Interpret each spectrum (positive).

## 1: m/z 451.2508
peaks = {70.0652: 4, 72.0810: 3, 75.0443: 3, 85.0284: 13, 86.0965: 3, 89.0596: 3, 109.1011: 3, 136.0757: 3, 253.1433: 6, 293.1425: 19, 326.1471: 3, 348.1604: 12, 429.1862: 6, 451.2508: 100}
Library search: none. No formula scored well. Low-mass fragments fit 136.0757 C8H10NO+, 109.1011 C8H13+, 89.0596 C4H9O2+, 86.0965 C5H12N+, 85.0284 C4H5O2+, 75.0443 C3H7O2+, 72.0810 C4H10N+, 70.0652 C4H8N+. RT = 2.9 min

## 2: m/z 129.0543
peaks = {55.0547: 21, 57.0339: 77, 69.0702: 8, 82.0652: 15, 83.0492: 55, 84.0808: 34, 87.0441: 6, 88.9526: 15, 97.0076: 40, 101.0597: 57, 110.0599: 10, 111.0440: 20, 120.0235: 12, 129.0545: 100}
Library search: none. No formula scored well. Precursor loses H2O to 111.0440, CO to 101.0597, CH2O2 to 83.0492, C2H2O3 to 55.0547. Low-mass fragments fit 111.0440 C6H7O2+, 101.0597 C5H9O2+, 87.0441 C4H7O2+, 83.0492 C5H7O+, 69.0702 C5H9+, 57.0339 C3H5O+, 55.0547 C4H7+. RT = 2.9 min

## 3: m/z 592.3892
peaks = {87.0441: (12, "C4H7O2+"), 89.0597: (100, "C4H9O2+"), 131.0703: 4, 133.0859: 64, 177.1121: (17, "C8H17O4+")}
Likely formula C26H54O13 ([M+NH4]+, ion C26H58NO13+). Class: Organooxygen compounds. RT = 2.9 min.
Structure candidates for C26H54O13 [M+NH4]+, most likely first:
CCOCCOCCOCCOCCOCCOCCOCCOCCOCCOCCOCCOCCO 43%
OCCOCCOCCOCCOCCOCCCCOCCOCCOCCOCCOCCOCCO 5%
something else 52%

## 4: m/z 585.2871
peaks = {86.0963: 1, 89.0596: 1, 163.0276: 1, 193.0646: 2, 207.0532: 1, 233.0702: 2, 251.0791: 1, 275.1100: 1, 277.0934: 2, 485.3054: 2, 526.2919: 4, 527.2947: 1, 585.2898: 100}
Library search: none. No formula scored well. Low-mass fragments fit 89.0596 C4H9O2+, 86.0963 C5H12N+. RT = 2.9 min

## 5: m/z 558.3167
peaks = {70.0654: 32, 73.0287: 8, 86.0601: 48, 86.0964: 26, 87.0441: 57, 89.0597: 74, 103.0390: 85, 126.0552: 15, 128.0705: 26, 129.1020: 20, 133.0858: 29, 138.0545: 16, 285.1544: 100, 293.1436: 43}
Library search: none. No formula scored well. Low-mass fragments fit 129.1020 C6H13N2O+, 128.0705 C6H10NO2+, 126.0552 C6H8NO2+, 103.0390 C4H7O3+, 89.0597 C4H9O2+, 87.0441 C4H7O2+, 86.0964 C5H12N+, 86.0601 C4H8NO+, 73.0287 C3H5O2+, 70.0654 C4H8N+. RT = 3.0 min

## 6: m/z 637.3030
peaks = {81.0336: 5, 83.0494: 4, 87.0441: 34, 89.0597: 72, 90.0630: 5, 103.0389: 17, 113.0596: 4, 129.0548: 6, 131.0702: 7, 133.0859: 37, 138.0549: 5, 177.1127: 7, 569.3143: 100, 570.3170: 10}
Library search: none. Ranked ion formulas (unconfirmed): C33H49O10S+ (score 0.19, explains 90%). Low-mass fragments fit 138.0549 C7H8NO2+, 131.0702 C6H11O3+, 129.0548 C6H9O3+, 103.0389 C4H7O3+, 89.0597 C4H9O2+, 87.0441 C4H7O2+, 81.0336 C5H5O+. RT = 3.0 min

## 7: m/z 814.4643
peaks = {87.0441: (14, "C4H7O2+"), 89.0597: (100, "C4H9O2+"), 131.0703: (4, "C6H11O3+"), 133.0859: 58, 177.1120: (13, "C8H17O4+"), 447.3465: 3}
Likely formula C34H68O20 ([M+NH4]+, ion C34H72NO20+). RT = 3.0 min.
Structure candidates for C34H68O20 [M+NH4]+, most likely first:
OCCOCCOCCOCCOCCOCCOCCOCCOCCOCCOCCOCCOCCOCCOC1OC(CO)C(O)C(O)C1O (in silico) 15%
something else 85%

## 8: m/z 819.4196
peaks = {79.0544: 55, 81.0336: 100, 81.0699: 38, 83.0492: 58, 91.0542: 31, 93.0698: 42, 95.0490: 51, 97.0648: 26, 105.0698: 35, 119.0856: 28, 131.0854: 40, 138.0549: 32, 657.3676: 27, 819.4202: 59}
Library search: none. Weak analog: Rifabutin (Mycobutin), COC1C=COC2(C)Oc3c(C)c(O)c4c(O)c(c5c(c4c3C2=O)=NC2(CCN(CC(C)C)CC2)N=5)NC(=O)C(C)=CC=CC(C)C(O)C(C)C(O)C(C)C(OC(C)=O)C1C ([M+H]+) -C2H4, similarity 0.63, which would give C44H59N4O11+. No formula scored well. Precursor loses C6H10O5 to 657.3676. Low-mass fragments fit 138.0549 C7H8NO2+, 131.0854 C10H11+, 119.0856 C9H11+, 105.0698 C8H9+, 97.0648 C6H9O+, 95.0490 C6H7O+, 93.0698 C7H9+, 91.0542 C7H7+, 83.0492 C5H7O+, 81.0699 C6H9+, 81.0336 C5H5O+, 79.0544 C6H7+. RT = 3.0 min

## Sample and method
Source: Homo sapiens
Acquired on: Q Exactive
Study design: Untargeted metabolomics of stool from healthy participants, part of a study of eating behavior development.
Method: C18 RP-UHPLC, Q Exactive, positive mode
Material: stool
Extract: ethanol-water (9:1)
Clinical group: healthy
Title: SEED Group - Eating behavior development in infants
Keywords: Metabolomics
